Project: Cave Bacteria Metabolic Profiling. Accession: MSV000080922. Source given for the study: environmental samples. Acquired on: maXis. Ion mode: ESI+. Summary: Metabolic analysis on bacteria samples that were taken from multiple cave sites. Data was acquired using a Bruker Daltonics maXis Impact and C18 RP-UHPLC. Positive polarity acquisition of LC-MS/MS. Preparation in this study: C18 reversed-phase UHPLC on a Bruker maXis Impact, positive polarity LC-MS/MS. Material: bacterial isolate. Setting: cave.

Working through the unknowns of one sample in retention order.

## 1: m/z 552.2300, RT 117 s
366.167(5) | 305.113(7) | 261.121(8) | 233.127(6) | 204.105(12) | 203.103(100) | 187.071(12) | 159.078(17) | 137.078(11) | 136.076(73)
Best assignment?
Tentatively CC(NC(=O)C(N)CC(=O)O)C(=O)NC(Cc1ccc(O)cc1)C(=O)N1CCCC1C(=O)NC(CO)C(=O)O or a related isomer (C24H33N5O10, [M+H]+). Estimated probability 0.52.
Peaks:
  305.113: C15H17N2O5+
  203.103: C8H15N2O4+
  187.071: C7H11N2O4+
  159.078: C6H11N2O3+
  136.076: C8H10NO+
Candidates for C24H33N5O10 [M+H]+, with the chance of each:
  CC(NC(=O)C(N)CC(=O)O)C(=O)NC(Cc1ccc(O)cc1)C(=O)N1CCCC1C(=O)NC(CO)C(=O)O: 52%
  none of these: 48%

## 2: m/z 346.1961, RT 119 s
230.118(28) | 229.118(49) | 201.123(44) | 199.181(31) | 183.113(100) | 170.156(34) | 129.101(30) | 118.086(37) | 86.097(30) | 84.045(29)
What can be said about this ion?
Best ion formula, uncertain: C15H28N3O6+. Estimated probability 0.57.
Peaks:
  230.118: C14H16NO2+
  229.118: C10H17N2O4+
  201.123: C9H17N2O3+
  199.181: C11H23N2O+
  183.113: C9H15N2O2+
  129.101: C6H13N2O+
  118.086: C5H12NO2+
  86.097: C5H12N+
  84.045: C4H6NO+
Candidates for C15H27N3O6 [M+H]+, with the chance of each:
  Glu-Val-Val, CC(C)C(NC(=O)C(NC(=O)C(N)CCC(=O)O)C(C)C)C(=O)O: 13%
  Leu-Asp-Val, CC(C)CC(N)C(=O)NC(CC(=O)O)C(=O)NC(C(=O)O)C(C)C: 7%
  Asp-Ile-Val, CCC(C)C(NC(=O)C(N)CC(=O)O)C(=O)NC(C(=O)O)C(C)C: 6%
  none of these: 74%

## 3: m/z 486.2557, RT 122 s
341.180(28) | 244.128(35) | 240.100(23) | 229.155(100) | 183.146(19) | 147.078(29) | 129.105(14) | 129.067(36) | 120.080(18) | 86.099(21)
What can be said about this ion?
Ion C21H36N5O8+, likely [M+H]+ of C21H35N5O8; structure open. This scan alone may not settle the call. Estimated probability 0.87.
Peaks:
  341.180: C15H25N4O5+
  229.155: C11H21N2O3+
  147.078: C5H11N2O3+
  129.067: C5H9N2O2+
  120.080: C8H10N+

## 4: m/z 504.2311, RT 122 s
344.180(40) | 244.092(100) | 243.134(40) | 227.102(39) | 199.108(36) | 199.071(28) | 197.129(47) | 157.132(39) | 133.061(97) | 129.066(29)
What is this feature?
Ion C20H34N5O10+, likely [M+H]+ of C20H33N5O10; structure open. This scan alone may not settle the call. Estimated probability 0.91.
Peaks:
  244.092: C9H14N3O5+
  243.134: C11H19N2O4+
  227.102: C10H15N2O4+
  199.108: C9H15N2O3+
  199.071: C8H11N2O4+
  197.129: C10H17N2O2+
  133.061: C4H9N2O3+
  129.066: C5H9N2O2+

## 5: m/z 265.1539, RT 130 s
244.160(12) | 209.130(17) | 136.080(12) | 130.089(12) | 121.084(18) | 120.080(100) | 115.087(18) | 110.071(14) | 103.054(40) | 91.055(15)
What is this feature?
Ion C14H21N2O3+, likely [M+H]+ of C14H20N2O3; structure open. Likely class: Carboxylic acids and derivatives. Estimated probability 0.81.
Peaks:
  209.130: C11H17N2O2+ (loss of C3H4O)
  120.080: C8H10N+
  115.087: C5H11N2O+
  103.054: C8H7+
  91.055: C7H7+

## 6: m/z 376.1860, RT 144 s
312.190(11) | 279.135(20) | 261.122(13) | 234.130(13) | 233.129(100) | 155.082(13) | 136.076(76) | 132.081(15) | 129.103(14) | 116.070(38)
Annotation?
Tentatively Pro-Tyr-Pro, O=C(NC(Cc1ccc(O)cc1)C(=O)N1CCCC1C(=O)O)C1CCCN1 or a related isomer (C19H25N3O5, [M+H]+). Estimated probability 0.57.
Peaks:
  279.135: C14H19N2O4+ (loss of C5H7NO)
  261.122: C14H17N2O3+
  233.129: C13H17N2O2+
  155.082: C7H11N2O2+
  136.076: C8H10NO+
  132.081: C9H10N+
  129.103: C6H13N2O+
  116.070: C5H10NO2+
Candidates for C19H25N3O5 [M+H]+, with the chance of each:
  Pro-Tyr-Pro, O=C(NC(Cc1ccc(O)cc1)C(=O)N1CCCC1C(=O)O)C1CCCN1: 57%
  Tyr-Pro-Pro, NC(Cc1ccc(O)cc1)C(=O)N1CCCC1C(=O)N1CCCC1C(=O)O: 8%
  none of these: 35%

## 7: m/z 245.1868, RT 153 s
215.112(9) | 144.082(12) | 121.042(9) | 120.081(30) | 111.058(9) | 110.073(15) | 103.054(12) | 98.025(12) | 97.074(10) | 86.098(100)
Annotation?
Best ion formula, uncertain: C12H25N2O3+. This scan alone may not settle the call. Estimated probability 0.72.
Peaks:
  120.081: C8H10N+
  103.054: C8H7+
  98.025: C4H4NO2+
  97.074: C5H9N2+
  86.098: C5H12N+

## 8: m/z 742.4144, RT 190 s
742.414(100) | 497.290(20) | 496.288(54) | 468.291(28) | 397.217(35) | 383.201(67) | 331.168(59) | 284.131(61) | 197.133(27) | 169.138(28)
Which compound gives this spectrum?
Tentative formulas, best first: C41H60NO11+ (score 0.15, explains 95%). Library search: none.

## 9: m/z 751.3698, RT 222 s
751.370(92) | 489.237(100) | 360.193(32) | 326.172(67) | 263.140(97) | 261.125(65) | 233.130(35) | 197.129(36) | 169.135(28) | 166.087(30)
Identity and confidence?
Likely CC(C)C(NC(=O)C1CCCN1C(=O)C(N)Cc1ccc(O)cc1)C(=O)NC(CCC(=O)O)C(=O)N1CCCC1C(=O)NC(Cc1ccccc1)C(=O)O or a close isomer (C38H50N6O10, [M+H]+). Likely class: Carboxylic acids and derivatives. Estimated probability 0.78.
Peaks:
  751.370: precursor
  233.130: C13H17N2O2+
  197.129: C10H17N2O2+
  169.135: C9H17N2O+
  166.087: C9H12NO2+
Candidates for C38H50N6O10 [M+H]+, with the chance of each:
  CC(C)C(NC(=O)C1CCCN1C(=O)C(N)Cc1ccc(O)cc1)C(=O)NC(CCC(=O)O)C(=O)N1CCCC1C(=O)NC(Cc1ccccc1)C(=O)O: 78%
  none of these: 22%

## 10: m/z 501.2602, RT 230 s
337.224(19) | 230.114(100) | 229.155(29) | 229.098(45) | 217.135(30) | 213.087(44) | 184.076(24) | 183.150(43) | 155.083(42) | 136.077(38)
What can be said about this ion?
No formula scored well. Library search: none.

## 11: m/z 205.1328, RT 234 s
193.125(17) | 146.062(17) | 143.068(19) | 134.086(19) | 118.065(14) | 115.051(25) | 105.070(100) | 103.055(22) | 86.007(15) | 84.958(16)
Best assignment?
Best ion formula, uncertain: C12H17N2O+. This scan alone may not settle the call. Much of the strong signal is not assigned to this ion.

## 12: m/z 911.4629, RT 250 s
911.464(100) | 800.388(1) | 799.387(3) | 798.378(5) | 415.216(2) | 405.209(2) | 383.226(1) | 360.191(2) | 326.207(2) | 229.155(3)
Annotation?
Tentatively CCC(C)C(NC(=O)C1CCCN1C(=O)CNC(=O)C1CCCN1C(=O)C(Cc1ccccc1)NC(=O)C1CCCN1C(=O)C(Cc1ccc(O)cc1)NC(=O)C(N)C(C)C)C(=O)O or a related isomer (C46H64N8O10, [M+Na]+). Likely class: Carboxylic acids and derivatives. Another ion of the same compound would help confirm this. Estimated probability 0.50.

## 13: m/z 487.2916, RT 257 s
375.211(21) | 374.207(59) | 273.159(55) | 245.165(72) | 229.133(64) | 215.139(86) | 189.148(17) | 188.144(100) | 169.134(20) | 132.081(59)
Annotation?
Ion C26H39N4O5+, likely [M+H]+ of C26H38N4O5; structure open. Estimated probability 0.75.
Peaks:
  374.207: C20H28N3O4+
  245.165: C15H21N2O+
  229.133: C14H17N2O+
  215.139: C10H19N2O3+
  188.144: C13H18N+
  169.134: C9H17N2O+
  132.081: C9H10N+

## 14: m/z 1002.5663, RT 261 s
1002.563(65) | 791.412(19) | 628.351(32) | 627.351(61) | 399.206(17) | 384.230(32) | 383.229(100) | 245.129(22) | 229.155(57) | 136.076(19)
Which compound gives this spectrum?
Ion C52H76N9O11+, likely [M+H]+ of C52H75N9O11; structure open. Estimated probability 0.81.
Peaks:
  1002.563: precursor
  136.076: C8H10NO+

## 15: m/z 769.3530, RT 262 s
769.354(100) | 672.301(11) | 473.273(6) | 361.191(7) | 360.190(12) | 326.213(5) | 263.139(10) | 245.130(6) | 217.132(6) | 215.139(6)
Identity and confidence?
Ion C39H50N6NaO9+, likely [M+Na]+ of C39H50N6O9; structure open. Likely class: Polypeptides. Another ion of the same compound would help confirm this. Estimated probability 0.88.

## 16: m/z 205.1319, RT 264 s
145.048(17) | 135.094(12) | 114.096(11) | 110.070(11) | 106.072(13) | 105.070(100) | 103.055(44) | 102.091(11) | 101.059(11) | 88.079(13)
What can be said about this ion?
Tentative formulas, best first: C12H17N2O+ (score 0.10, explains 38%). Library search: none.

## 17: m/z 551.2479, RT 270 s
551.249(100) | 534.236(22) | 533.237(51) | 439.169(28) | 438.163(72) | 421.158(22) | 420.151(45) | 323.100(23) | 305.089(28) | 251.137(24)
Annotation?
Ion C27H36N4NaO7+, likely [M+Na]+ of C27H36N4O7; structure open. This scan alone may not settle the call. Estimated probability 0.79.
Peaks:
  551.249: precursor
  533.237: C27H34N4NaO6+ (loss of H2O)
  421.158: C23H26NaO6+
  420.151: C21H23N3NaO5+

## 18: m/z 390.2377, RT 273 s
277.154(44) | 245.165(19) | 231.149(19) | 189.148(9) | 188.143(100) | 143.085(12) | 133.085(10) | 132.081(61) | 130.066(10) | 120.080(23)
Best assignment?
Best ion formula, uncertain: C21H32N3O4+. Estimated probability 0.78.
Peaks:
  277.154: C15H21N2O3+
  245.165: C15H21N2O+
  231.149: C14H19N2O+
  188.143: C13H18N+
  143.085: C11H11+
  132.081: C9H10N+
  130.066: C9H8N+
  120.080: C8H10N+

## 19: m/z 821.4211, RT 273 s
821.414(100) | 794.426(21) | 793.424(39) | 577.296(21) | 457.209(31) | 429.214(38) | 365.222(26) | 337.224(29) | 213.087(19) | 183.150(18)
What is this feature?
Ion C41H57N8O10+, likely [M+H]+ of C41H56N8O10; structure open. Estimated probability 0.76.
Peaks:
  821.414: precursor
  793.424: C40H57N8O9+ (loss of CO)
  183.150: C10H19N2O+

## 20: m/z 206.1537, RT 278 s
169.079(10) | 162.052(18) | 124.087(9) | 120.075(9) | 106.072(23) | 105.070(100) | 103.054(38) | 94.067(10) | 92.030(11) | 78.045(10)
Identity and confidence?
Best ion formula, uncertain: C13H20NO+. Estimated probability 0.81.
Peaks:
  105.070: C8H9+
  103.054: C8H7+
  94.067: C6H8N+

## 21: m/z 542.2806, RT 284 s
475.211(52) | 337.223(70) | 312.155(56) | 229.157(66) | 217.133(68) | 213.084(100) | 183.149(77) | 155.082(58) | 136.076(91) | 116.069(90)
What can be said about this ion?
Small ions: 116.069 C5H10NO2+. No formula scored well. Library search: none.

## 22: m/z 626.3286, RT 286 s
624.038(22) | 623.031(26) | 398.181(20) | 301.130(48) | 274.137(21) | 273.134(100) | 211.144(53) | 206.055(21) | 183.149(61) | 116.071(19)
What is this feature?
Ion C31H44N7O7+, likely [M+H]+ of C31H43N7O7; structure open. Estimated probability 0.83.
Peaks:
  211.144: C11H19N2O2+
  206.055: C9H8N3O3+
  183.149: C10H19N2O+
  116.071: C5H10NO2+

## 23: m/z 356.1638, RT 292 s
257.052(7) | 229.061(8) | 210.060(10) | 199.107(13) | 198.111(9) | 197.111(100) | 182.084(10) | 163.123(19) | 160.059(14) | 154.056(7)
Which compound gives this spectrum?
Tentative formulas, best first: C16H26N3O4S+ (score 0.08, explains 76%). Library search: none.

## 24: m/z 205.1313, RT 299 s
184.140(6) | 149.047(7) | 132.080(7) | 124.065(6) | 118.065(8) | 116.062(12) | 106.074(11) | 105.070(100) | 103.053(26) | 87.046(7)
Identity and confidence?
Tentative formulas, best first: C12H17N2O+ (score 0.26, explains 55%). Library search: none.

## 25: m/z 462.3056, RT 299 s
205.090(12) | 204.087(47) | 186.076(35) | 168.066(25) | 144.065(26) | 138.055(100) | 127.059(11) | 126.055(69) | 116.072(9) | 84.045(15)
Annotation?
Best ion formula, uncertain: C23H44NO8+. Estimated probability 0.57.
Peaks:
  204.087: C8H14NO5+
  186.076: C8H12NO4+
  168.066: C8H10NO3+
  144.065: C6H10NO3+
  138.055: C7H8NO2+
  126.055: C6H8NO2+
  116.072: C5H10NO2+
  84.045: C4H6NO+

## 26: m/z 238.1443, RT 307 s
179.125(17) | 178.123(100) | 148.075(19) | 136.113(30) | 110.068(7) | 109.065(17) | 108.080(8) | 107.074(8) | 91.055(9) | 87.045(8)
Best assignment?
Best ion formula, uncertain: C13H20NO3+. Estimated probability 0.81.
Peaks:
  178.123: C11H16NO+ (loss of C2H4O2)
  148.075: C9H10NO+ (loss of C4H10O2)
  136.113: C9H14N+
  109.065: C7H9O+
  108.080: C7H10N+
  91.055: C7H7+
  87.045: C4H7O2+

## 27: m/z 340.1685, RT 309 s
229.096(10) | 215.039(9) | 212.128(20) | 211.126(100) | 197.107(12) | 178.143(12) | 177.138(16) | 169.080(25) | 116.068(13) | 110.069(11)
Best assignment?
Best ion formula, uncertain: C19H22N3O3+. This scan alone may not settle the call. Much of the strong signal is not assigned to this ion.

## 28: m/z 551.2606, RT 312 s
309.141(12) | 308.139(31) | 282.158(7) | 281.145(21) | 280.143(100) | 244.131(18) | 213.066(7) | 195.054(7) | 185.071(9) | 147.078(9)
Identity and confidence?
Ion C28H35N6O6+, likely [M+H]+ of C28H34N6O6; structure open. Likely class: Carboxylic acids and derivatives. Estimated probability 0.90.
Peaks:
  213.066: C12H9N2O2+
  185.071: C11H9N2O+
  147.078: C5H11N2O3+

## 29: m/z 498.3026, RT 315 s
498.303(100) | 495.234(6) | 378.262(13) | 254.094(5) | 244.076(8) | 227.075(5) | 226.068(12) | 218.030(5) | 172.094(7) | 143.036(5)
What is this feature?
No formula scored well. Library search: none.

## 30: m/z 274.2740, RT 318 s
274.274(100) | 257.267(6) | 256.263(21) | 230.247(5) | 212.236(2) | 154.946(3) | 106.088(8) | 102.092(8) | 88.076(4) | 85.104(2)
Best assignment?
Best ion formula, uncertain: C16H36NO2+. Estimated probability 0.85.
Peaks:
  274.274: precursor
  256.263: C16H34NO+ (loss of H2O)
  230.247: C14H32NO+ (loss of C2H4O)
  212.236: C14H30N+ (loss of C2H6O2)
  102.092: C5H12NO+
  88.076: C4H10NO+
Candidates, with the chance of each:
  Palmitic acid, CCCCCCCCCCCCCCCC(=O)O as [M+NH4]+: 24%
  Lauryldiethanolamine, CCCCCCCCCCCCN(CCO)CCO as [M+H]+: 9%
  none of these: 67%

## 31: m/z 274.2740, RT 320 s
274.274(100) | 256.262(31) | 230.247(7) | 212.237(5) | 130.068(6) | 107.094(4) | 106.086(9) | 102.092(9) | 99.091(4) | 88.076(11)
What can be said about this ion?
Best ion formula, uncertain: C16H36NO2+. Estimated probability 0.86.
Peaks:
  274.274: precursor
  256.262: C16H34NO+ (loss of H2O)
  230.247: C14H32NO+ (loss of C2H4O)
  212.237: C14H30N+ (loss of C2H6O2)
  106.086: C4H12NO2+
  102.092: C5H12NO+
  88.076: C4H10NO+
Candidates, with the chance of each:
  Palmitic acid, CCCCCCCCCCCCCCCC(=O)O as [M+NH4]+: 24%
  Lauryldiethanolamine, CCCCCCCCCCCCN(CCO)CCO as [M+H]+: 14%
  none of these: 62%

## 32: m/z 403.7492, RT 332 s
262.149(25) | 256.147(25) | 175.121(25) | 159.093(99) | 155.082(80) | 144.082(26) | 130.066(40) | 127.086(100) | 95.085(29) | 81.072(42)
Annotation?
Small ions: 81.072 C6H9+. No formula scored well. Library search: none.

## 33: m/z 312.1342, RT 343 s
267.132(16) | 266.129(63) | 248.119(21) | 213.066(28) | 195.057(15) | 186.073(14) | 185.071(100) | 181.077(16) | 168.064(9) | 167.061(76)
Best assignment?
Tentatively CC(C)C(NC(=O)c1cc2c(cn1)[nH]c1ccccc12)C(=O)O (C17H17N3O3, [M+H]+). Estimated probability 0.57.
Peaks:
  266.129: C16H16N3O+ (loss of CH2O2)
  248.119: C16H14N3+ (loss of CH2O2 + H2O)
  213.066: C12H9N2O2+ (loss of C5H9NO)
  195.057: C12H7N2O+
  185.071: C11H9N2O+
  181.077: C12H9N2+
  167.061: C11H7N2+
Candidates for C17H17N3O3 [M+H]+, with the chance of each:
  CC(C)C(NC(=O)c1cc2c(cn1)[nH]c1ccccc12)C(=O)O: 57%
  CC(C)C(NC(=O)c1nccc2c1[nH]c1ccccc12)C(=O)O (in silico): 5%
  none of these: 38%

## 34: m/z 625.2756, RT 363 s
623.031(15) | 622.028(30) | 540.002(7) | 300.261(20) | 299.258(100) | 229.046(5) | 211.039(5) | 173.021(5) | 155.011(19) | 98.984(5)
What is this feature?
Ion C24H51O14P2+, likely [M+H]+ of C24H50O14P2; structure open. Likely class: Glycerophospholipids. Estimated probability 0.79.
Peaks:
  299.258: C18H35O3+
  229.046: C6H14O7P+
  173.021: C3H10O6P+
  98.984: H4O4P+
